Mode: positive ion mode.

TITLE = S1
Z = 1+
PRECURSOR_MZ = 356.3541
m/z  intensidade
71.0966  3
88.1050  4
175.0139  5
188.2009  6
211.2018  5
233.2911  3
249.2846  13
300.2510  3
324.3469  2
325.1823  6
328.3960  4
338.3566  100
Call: The ion is C22H46NO2+. Some main peaks are unassigned, so the spectrum may be mixed. Elutes at 14.4 min.

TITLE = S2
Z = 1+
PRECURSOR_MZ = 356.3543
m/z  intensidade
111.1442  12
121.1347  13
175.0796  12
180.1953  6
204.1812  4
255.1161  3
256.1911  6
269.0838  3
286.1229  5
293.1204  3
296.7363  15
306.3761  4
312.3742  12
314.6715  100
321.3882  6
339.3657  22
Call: Tentative composition C22H46NO2+. Some main peaks are unassigned, so the spectrum may be mixed. Elutes at 14.7 min.

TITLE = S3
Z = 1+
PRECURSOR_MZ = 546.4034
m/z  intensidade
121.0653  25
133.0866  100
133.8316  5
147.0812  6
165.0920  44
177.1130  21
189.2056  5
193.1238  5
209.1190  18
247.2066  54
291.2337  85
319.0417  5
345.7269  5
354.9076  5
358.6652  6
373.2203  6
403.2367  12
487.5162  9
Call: [M+NH4]+ of C29H52O8; a weak lead is CCCCCCCCCc1ccc(OCCOCCOCCOCCOCCOCCOCCO)cc1 or something close to it. Estimated probability 0.51. Elutes at 14.3 min.
Peak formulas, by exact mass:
- m/z 121.0653 C8H9O+
- m/z 147.0812 C10H11O+
- m/z 165.0920 C10H13O2+
- m/z 193.1238 C12H17O2+
- m/z 209.1190 C12H17O3+
- m/z 247.2066 C17H27O+
- m/z 291.2337 C19H31O2+
Ranked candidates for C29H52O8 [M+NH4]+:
- 21% CCCCCCCCCc1ccc(OCCOCCOCCOCCOCCOCCOCCO)cc1
- 17% CCCCCCC(C)(C)c1ccc(OCCOCCOCCOCCOCCOCCOCCO)cc1
- 62% something else

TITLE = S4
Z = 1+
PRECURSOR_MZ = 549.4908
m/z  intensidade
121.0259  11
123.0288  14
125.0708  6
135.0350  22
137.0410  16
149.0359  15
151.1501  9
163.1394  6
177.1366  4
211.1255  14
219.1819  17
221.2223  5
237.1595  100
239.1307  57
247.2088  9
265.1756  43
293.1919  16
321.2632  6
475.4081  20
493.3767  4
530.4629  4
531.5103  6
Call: The ion is C35H65O4+. A better scan would help confirm this. Some main peaks are unassigned, so the spectrum may be mixed. Elutes at 14.8 min.

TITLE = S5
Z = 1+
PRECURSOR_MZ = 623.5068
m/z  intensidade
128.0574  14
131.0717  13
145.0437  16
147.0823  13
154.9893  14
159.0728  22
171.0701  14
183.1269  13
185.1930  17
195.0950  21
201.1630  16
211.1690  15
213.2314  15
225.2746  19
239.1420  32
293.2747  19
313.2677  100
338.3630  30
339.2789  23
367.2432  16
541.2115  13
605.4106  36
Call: The ion is C41H67O4+. A better scan would help confirm this. Some main peaks are unassigned, so the spectrum may be mixed. Elutes at 14.8 min.

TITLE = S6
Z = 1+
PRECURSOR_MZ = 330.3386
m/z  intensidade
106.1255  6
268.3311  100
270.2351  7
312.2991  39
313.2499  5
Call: Tentative composition C20H44NO2+. A better scan would help confirm this. Elutes at 14.3 min.

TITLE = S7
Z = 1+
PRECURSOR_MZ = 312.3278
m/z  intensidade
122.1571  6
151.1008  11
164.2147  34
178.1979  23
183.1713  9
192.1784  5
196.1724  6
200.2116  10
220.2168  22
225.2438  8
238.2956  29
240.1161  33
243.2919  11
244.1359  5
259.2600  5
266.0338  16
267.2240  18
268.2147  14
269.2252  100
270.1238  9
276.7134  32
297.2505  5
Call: The ion is C20H42NO+. A better scan would help confirm this. Some main peaks are unassigned, so the spectrum may be mixed. Elutes at 14.2 min.

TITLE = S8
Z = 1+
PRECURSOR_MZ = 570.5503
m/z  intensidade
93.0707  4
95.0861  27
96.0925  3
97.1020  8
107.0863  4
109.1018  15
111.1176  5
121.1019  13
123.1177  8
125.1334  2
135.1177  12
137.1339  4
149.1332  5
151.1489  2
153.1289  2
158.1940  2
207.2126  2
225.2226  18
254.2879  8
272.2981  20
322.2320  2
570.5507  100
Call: Small ions: 151.1489 C11H19+, 149.1332 C11H17+, 135.1177 C10H15+, 125.1334 C9H17+, 123.1177 C9H15+, 121.1019 C9H13+, 111.1176 C8H15+, 109.1018 C8H13+, 107.0863 C8H11+, 97.1020 C7H13+, 95.0861 C7H11+, 93.0707 C7H9+. No formula scored well. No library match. Elutes at 14.4 min.

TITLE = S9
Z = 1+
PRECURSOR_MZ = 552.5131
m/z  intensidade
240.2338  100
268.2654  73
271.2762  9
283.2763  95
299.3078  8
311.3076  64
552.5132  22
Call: Tentative formulas, best first: C33H66N3O3+, score 0.10. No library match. Elutes at 14.5 min.

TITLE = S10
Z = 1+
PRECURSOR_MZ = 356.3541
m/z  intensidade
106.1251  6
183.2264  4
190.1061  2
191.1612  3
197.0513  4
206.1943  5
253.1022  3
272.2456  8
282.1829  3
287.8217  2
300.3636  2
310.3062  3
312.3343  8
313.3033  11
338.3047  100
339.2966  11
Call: The ion is C22H46NO2+. Some main peaks are unassigned, so the spectrum may be mixed. Elutes at 14.2 min.

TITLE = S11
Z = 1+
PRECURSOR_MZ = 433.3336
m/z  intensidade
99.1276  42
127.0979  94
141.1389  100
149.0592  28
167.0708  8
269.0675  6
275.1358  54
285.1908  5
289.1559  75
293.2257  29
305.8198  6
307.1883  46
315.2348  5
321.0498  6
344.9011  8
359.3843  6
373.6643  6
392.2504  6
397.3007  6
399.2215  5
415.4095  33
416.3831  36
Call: Tentative composition C27H45O4+. A better scan would help confirm this. Some main peaks are unassigned, so the spectrum may be mixed. Elutes at 14.5 min.

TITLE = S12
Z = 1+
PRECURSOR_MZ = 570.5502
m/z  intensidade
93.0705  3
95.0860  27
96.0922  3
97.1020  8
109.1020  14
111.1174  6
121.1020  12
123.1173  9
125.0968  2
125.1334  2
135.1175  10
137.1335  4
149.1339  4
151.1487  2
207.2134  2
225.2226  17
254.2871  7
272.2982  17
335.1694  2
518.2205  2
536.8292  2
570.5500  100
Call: Small ions: 151.1487 C11H19+, 137.1335 C10H17+, 135.1175 C10H15+, 125.1334 C9H17+, 125.0968 C8H13O+, 123.1173 C9H15+, 121.1020 C9H13+, 111.1174 C8H15+, 109.1020 C8H13+, 97.1020 C7H13+, 95.0860 C7H11+, 93.0705 C7H9+. No formula scored well. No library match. Elutes at 14.2 min.

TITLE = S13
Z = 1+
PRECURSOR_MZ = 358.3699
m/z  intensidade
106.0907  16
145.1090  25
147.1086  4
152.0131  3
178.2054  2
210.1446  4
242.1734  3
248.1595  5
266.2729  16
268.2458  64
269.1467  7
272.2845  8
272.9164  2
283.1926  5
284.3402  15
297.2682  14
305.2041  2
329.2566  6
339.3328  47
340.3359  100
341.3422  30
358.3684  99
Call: The ion is C22H48NO2+. Elutes at 14.7 min.

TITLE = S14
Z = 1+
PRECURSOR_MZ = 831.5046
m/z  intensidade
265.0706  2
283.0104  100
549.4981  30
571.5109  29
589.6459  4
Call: Likely the lipid PI 32:1 (C41H77O13P, [M+Na]+). A better scan would help confirm this. Estimated probability 0.72. Elutes at 14.8 min.
Peak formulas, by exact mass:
- m/z 283.0104 C11H7O9+

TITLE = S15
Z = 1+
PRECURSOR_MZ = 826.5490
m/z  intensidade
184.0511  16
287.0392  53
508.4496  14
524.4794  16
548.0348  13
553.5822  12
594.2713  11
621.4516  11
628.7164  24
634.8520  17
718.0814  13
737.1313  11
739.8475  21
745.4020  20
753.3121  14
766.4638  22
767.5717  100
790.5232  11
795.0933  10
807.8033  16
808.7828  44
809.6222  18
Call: Tentative composition C41H81NO13P+. This ion alone may not settle the call. Elutes at 14.7 min.

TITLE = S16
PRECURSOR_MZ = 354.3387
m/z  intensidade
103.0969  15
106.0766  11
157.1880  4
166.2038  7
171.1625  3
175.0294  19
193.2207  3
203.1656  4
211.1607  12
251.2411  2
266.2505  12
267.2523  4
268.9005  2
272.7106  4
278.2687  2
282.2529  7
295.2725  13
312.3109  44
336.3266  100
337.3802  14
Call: Tentative composition C22H44NO2+. Elutes at 14.7 min.

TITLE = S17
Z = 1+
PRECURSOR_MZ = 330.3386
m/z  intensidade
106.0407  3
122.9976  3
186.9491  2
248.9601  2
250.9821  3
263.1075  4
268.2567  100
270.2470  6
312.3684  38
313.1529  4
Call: Tentative composition C20H44NO2+. Some main peaks are unassigned, so the spectrum may be mixed. Elutes at 14.7 min.

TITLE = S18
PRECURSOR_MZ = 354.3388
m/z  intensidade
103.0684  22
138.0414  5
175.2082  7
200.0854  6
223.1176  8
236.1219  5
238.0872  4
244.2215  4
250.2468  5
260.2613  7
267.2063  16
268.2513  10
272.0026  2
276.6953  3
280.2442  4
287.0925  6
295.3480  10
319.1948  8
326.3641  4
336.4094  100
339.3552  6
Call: Tentative composition C22H44NO2+. A better scan would help confirm this. Some main peaks are unassigned, so the spectrum may be mixed. Elutes at 14.5 min.

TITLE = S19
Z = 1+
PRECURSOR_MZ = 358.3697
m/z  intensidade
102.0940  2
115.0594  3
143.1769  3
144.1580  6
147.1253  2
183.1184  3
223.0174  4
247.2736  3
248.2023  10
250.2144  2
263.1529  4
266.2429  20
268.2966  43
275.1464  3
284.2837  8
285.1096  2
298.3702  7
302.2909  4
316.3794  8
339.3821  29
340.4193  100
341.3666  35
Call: The ion is C22H48NO2+. Some main peaks are unassigned, so the spectrum may be mixed. Elutes at 14.4 min.

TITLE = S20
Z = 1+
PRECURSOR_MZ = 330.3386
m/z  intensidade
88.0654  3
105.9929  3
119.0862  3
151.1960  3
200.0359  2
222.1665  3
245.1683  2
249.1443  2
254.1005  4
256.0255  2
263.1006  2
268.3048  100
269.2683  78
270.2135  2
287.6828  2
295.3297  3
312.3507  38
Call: Tentative composition C20H44NO2+. Some main peaks are unassigned, so the spectrum may be mixed. Elutes at 14.5 min.

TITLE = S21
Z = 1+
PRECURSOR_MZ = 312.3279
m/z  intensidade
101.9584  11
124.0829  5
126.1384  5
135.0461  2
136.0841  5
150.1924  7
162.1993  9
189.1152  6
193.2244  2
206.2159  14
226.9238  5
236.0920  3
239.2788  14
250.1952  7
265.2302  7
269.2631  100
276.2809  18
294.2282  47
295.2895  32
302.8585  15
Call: Tentative composition C20H42NO+. This ion alone may not settle the call. Some main peaks are unassigned, so the spectrum may be mixed. Elutes at 14.5 min.

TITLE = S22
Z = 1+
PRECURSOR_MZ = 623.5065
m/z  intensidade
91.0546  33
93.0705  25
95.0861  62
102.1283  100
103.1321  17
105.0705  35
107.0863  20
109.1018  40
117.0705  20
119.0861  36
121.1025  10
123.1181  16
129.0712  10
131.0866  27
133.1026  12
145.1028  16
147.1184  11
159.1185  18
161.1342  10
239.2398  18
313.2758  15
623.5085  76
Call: The ion is C41H67O4+. Estimated probability 0.98. Elutes at 14.6 min.
Peak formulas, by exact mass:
- m/z 91.0546 C7H7+
- m/z 93.0705 C7H9+
- m/z 95.0861 C7H11+
- m/z 105.0705 C8H9+
- m/z 107.0863 C8H11+
- m/z 109.1018 C8H13+
- m/z 117.0705 C9H9+
- m/z 119.0861 C9H11+
- m/z 121.1025 C9H13+
- m/z 123.1181 C9H15+
- m/z 129.0712 C10H9+
- m/z 131.0866 C10H11+
- m/z 133.1026 C10H13+
- m/z 145.1028 C11H13+
- m/z 147.1184 C11H15+
- m/z 159.1185 C12H15+
- m/z 161.1342 C12H17+
- m/z 313.2758 C19H37O3+
- m/z 623.5085 precursor

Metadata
Species: Homo sapiens
Instrument: LTQ Orbitrap Velos
Time: 48 h
Material: cells
Treatment: viral protein S plasmid
Strain: HEK293T
Dataset: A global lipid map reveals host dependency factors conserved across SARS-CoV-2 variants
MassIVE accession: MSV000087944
